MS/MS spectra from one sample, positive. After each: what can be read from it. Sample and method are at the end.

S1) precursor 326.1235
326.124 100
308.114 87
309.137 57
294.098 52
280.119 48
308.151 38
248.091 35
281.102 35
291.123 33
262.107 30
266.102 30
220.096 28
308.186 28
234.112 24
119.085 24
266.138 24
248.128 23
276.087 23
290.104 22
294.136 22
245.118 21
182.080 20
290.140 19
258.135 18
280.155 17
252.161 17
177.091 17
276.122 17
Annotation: Likely formula C15H19NO7 ([M+H]+, ion C15H20NO7+). (p = 0.87). RT = 3.9 min.
Fragment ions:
  119.085 C9H11+
  177.091 C11H13O2+
  182.080 C9H12NO3+
  220.096 C12H14NO3+
  234.112 C13H16NO3+ (C2H4O4 lost)
  248.091 C13H14NO4+ (C2H6O3 lost)
  248.128 C14H18NO3+ (CH2O4 lost)
  262.107 C14H16NO4+ (CH2O2 + H2O lost)
  266.102 C13H16NO5+ (C2H4O2 lost)
  276.087 C14H14NO5+ (CH6O2 lost)
  281.102 C14H17O6+ (CH3NO lost)
  294.098 C14H16NO6+ (CH4O lost)
  326.124 C15H20NO7+ (precursor)

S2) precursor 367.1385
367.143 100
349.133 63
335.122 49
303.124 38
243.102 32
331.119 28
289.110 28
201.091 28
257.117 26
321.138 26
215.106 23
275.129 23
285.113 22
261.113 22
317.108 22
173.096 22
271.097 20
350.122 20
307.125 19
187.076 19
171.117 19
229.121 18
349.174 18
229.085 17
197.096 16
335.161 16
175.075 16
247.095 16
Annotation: Mass differences fit CH2O2 + H2O to 303.124, C6H12O6 to 187.076. By mass alone: 171.117 C13H15+. RT = 4.2 min

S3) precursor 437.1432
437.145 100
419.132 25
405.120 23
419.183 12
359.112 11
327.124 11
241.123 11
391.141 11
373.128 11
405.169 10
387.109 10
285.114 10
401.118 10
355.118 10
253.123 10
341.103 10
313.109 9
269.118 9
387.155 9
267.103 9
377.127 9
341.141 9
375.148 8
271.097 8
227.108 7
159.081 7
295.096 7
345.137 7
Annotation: Tentative composition C21H25O10+. RT = 4.2 min

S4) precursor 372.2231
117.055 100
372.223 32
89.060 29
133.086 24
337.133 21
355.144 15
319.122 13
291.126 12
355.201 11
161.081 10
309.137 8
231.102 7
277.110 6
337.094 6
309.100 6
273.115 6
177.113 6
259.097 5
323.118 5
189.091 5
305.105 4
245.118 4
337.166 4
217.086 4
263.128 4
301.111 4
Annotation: [M+NH4]+ of C15H30O9; a weak lead is COC(=O)COCCOCCOCCOCCOCCOCCO or something close to it. Likely class: Carboxylic acids and derivatives. (p = 0.51). RT = 4.1 min.
Fragment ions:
  89.060 C4H9O2+
  117.055 C5H9O3+
  133.086 C6H13O3+
  161.081 C7H13O4+
  177.113 C8H17O4+
  189.091 C12H13O2+
  372.223 C15H34NO9+ (precursor)
Structure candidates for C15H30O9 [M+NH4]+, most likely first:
  COC(=O)COCCOCCOCCOCCOCCOCCO: 17%
  O=C(O)CCOCCOCCOCCOCCOCCOCCO: 4%
  none of these: 79%

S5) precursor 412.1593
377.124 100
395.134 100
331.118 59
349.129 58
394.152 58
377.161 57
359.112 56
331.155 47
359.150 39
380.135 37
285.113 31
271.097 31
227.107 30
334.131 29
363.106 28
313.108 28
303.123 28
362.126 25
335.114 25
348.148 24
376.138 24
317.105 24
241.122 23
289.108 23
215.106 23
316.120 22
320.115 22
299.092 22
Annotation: Formula candidates: C19H26NO9+ (score 0.81, explains 53%). Assuming C19H26NO9+: assigned ions: 395.134 C19H23O9+, 377.124 C19H21O8+, 376.138 C19H22NO7+, 359.112 C19H19O7+, 331.118 C18H19O6+, 313.108 C18H17O5+, 303.123 C17H19O5+, 299.092 C17H15O5+, 289.108 C16H17O5+, 285.113 C17H17O4+, 271.097 C16H15O4+, 241.122 C16H17O2+, 227.107 C15H15O2+, 215.106 C14H15O2+. Mass differences fit NH3 to 395.134, 2 H2O to 376.138. RT = 3.9 min

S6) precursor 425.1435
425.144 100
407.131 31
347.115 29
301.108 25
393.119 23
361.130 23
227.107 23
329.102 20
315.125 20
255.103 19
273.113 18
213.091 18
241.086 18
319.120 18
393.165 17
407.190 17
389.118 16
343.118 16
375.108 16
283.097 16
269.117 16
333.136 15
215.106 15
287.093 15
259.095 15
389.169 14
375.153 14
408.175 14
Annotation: Likely formula C20H24O10 ([M+H]+, ion C20H25O10+). (p = 0.85). RT = 4.4 min.
Fragment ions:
  213.091 C14H13O2+
  215.106 C14H15O2+
  227.107 C15H15O2+
  241.086 C15H13O3+
  255.103 C16H15O3+
  269.117 C17H17O3+
  273.113 C16H17O4+
  283.097 C17H15O4+
  329.102 C18H17O6+ (C2H8O4 lost)
  343.118 C19H19O6+ (CH6O4 lost)
  375.108 C19H19O8+ (CH6O2 lost)
  393.119 C19H21O9+ (CH4O lost)
  425.144 C20H25O10+ (precursor)

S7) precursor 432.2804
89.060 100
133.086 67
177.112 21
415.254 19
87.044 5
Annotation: [M+NH4]+ of C18H38O10, probably Nonaethylene glycol, OCCOCCOCCOCCOCCOCCOCCOCCOCCO. Likely class: Organooxygen compounds. (p = 0.87). RT = 3.9 min.
Fragment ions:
  87.044 C4H7O2+
  89.060 C4H9O2+ (*CCOCCO)
  133.086 C6H13O3+ (*CCOCCOCCO)
  177.112 C8H17O4+ (*CCOCCOCCOCCO)
  415.254 C18H39O10+ (NH3 lost)
Structure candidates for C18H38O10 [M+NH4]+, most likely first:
  Nonaethylene glycol, OCCOCCOCCOCCOCCOCCOCCOCCOCCO: 87%
  none of these: 13%

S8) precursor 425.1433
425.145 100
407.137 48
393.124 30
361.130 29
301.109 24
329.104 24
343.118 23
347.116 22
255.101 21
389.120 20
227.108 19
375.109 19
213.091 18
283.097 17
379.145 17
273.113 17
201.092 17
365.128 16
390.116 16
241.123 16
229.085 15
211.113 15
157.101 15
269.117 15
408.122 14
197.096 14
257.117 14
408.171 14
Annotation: Tentative composition C20H25O10+. A better scan would help confirm this. RT = 4.0 min

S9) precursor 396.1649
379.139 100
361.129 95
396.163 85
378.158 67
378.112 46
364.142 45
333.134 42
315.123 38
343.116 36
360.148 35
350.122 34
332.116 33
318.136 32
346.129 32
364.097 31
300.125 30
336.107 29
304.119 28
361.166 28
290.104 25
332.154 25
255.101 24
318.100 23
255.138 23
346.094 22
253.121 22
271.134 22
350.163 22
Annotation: Composition C19H26NO8+; not identified further. A better scan would help confirm this. (p = 0.98). RT = 4.2 min.
Fragment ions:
  253.121 C17H17O2+
  255.101 C16H15O3+
  255.138 C17H19O2+
  271.134 C17H19O3+
  304.119 C16H18NO5+ (C3H8O3 lost)
  315.123 C18H19O5+ (CH7NO3 lost)
  333.134 C18H21O6+ (CH5NO2 lost)
  336.107 C16H18NO7+ (C3H8O lost)
  346.129 C18H20NO6+ (CH6O2 lost)
  350.122 C17H20NO7+ (C2H6O lost)
  361.129 C19H21O7+ (H2O + NH3 lost)
  379.139 C19H23O8+ (NH3 lost)
  396.163 C19H26NO8+ (precursor)

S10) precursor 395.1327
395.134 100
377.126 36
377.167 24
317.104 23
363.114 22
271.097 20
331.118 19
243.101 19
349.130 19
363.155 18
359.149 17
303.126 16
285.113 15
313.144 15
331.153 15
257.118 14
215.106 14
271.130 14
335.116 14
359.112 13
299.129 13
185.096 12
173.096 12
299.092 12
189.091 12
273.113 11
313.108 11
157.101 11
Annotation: Composition C19H23O9+; not identified further. A better scan would help confirm this. RT = 4.4 min

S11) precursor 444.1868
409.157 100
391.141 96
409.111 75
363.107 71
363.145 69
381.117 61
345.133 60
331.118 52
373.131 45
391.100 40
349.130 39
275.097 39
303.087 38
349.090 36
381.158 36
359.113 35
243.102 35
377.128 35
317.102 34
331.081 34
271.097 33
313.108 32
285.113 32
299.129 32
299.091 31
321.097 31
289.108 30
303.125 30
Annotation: Composition C20H30NO10+; not identified further. A better scan would help confirm this. RT = 4.0 min

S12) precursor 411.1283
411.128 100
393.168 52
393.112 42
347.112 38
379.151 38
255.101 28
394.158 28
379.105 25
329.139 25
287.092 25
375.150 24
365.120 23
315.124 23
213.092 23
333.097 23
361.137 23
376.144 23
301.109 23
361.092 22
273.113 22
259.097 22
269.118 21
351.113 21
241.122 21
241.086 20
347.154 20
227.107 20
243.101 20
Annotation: Likely formula C19H22O10 ([M+H]+, ion C19H23O10+). A better scan would help confirm this. (p = 0.82). RT = 4.0 min.
Fragment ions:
  213.092 C14H13O2+
  227.107 C15H15O2+
  241.086 C15H13O3+
  241.122 C16H17O2+
  243.101 C15H15O3+
  255.101 C16H15O3+
  259.097 C15H15O4+
  269.118 C17H17O3+
  273.113 C16H17O4+
  287.092 C16H15O5+
  333.097 C17H17O7+ (C2H6O3 lost)
  347.112 C18H19O7+ (CH2O2 + H2O lost)
  361.092 C18H17O8+ (CH6O2 lost)
  411.128 C19H23O10+ (precursor)

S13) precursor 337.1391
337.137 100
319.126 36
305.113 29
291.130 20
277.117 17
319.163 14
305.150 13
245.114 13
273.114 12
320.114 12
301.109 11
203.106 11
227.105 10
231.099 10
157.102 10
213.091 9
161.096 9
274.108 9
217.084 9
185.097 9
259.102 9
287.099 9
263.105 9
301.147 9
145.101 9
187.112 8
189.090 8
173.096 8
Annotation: Mass differences fit NH3 to 320.114, CH4O to 305.113. By mass alone: 157.102 C12H13+, 145.101 C11H13+. RT = 3.8 min

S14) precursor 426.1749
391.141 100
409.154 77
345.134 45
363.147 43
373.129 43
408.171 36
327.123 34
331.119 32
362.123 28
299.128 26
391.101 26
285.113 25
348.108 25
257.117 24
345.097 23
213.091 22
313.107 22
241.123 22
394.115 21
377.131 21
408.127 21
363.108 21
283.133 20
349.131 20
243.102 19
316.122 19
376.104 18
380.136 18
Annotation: Composition C20H28NO9+; not identified further. RT = 4.1 min

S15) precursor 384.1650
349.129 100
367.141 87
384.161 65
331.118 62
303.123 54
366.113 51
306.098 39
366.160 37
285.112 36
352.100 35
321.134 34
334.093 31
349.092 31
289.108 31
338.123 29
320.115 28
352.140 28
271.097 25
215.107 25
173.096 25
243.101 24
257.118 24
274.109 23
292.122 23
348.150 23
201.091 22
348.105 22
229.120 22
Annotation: Formula candidates: C19H30NO3S2+ (score 0.09, explains 59%). Mass differences fit CH4O to 352.140, C2H6O to 338.123. RT = 3.8 min

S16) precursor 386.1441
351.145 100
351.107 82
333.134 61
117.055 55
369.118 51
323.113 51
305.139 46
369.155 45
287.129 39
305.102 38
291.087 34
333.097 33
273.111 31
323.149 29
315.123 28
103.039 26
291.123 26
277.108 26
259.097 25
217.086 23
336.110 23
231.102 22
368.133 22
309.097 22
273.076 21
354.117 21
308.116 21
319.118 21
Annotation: Composition C17H24NO9+; not identified further. (p = 1.00). RT = 4.2 min.
Fragment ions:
  103.039 C4H7O3+
  117.055 C5H9O3+
  217.086 C13H13O3+
  231.102 C14H15O3+
  259.097 C15H15O4+
  273.076 C15H13O5+
  273.111 C16H17O4+
  277.108 C15H17O5+
  291.087 C15H15O6+ (C2H9NO3 lost)
  291.123 C16H19O5+ (CH5NO4 lost)
  305.102 C16H17O6+ (CH7NO3 lost)
  309.097 C15H17O7+ (C2H7NO2 lost)
  323.113 C16H19O7+ (CH5NO2 lost)
  333.097 C17H17O7+ (2 H2O + NH3 lost)
  351.107 C17H19O8+ (H2O + NH3 lost)
  354.117 C16H20NO8+ (CH4O lost)
  368.133 C17H22NO8+ (H2O lost)
  369.118 C17H21O9+ (NH3 lost)

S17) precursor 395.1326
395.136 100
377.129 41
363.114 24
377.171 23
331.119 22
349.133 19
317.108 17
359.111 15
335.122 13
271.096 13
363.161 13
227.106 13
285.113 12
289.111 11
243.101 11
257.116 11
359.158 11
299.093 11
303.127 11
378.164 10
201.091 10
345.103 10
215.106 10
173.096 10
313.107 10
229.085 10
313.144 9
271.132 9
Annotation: Likely formula C19H22O9 ([M+H]+, ion C19H23O9+). RT = 3.8 min

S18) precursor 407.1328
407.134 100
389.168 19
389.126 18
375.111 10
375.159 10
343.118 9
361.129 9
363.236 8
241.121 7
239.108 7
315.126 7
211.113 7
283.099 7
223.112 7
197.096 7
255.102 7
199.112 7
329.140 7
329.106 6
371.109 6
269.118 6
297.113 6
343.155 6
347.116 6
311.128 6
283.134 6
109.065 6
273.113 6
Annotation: Tentative composition C20H23O9+. A better scan would help confirm this. RT = 4.3 min

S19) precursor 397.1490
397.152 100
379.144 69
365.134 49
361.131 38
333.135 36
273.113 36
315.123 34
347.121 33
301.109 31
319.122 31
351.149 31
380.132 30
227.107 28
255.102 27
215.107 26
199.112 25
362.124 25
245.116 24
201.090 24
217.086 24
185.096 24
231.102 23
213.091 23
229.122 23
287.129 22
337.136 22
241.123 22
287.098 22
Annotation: Mass differences fit C6H12O6 to 217.086. RT = 4.0 min

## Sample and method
Source given for the study: environmental samples
Acquired on: Q Exactive
Study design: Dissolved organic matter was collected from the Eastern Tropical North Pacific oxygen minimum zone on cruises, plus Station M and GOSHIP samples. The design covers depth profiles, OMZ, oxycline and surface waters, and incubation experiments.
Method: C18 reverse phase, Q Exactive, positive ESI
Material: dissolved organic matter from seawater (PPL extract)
Extract: solid phase extraction (PPL), methanol
Title: Lab ETNP 2017 and 2018
Tags: DOM, marine metabolomes
Repository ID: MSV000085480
